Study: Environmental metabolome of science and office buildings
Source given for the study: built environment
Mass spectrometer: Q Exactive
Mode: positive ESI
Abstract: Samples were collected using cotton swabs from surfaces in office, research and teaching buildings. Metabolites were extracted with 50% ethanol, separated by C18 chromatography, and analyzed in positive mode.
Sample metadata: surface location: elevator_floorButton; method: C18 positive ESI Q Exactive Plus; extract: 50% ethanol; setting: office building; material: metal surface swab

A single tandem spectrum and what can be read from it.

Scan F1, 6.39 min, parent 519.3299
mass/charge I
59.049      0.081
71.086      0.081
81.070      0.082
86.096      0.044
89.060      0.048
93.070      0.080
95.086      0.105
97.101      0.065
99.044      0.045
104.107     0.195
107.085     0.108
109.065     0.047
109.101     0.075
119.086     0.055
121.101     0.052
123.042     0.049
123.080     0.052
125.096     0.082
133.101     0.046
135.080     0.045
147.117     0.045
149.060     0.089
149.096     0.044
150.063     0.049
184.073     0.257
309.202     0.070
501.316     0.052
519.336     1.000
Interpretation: Low-mass fragments fit 149.096 C10H13O+, 147.117 C11H15+, 135.080 C9H11O+, 133.101 C10H13+, 125.096 C8H13O+, 123.080 C8H11O+, 121.101 C9H13+, 119.086 C9H11+, 109.101 C8H13+, 109.065 C7H9O+, 107.085 C8H11+, 104.107 C5H14NO+, 99.044 C5H7O2+, 97.101 C7H13+, 95.086 C7H11+, 93.070 C7H9+, 89.060 C4H9O2+, 86.096 C5H12N+, 81.070 C6H9+, 71.086 C5H11+, 59.049 C3H7O+. Ranked ion formulas (unconfirmed): C29H44N4NaO3+ (92% of fragment height). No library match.
